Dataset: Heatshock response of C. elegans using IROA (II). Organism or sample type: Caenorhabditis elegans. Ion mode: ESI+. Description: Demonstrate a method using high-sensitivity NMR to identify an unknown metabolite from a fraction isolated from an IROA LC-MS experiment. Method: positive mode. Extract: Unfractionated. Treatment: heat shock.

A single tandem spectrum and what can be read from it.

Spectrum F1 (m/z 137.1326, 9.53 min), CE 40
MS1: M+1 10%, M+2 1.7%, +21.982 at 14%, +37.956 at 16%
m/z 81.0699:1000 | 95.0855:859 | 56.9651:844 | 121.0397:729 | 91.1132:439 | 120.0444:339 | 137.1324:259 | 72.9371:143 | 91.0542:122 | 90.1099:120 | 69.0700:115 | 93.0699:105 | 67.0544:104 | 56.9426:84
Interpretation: Composition C10H17+; not identified further.
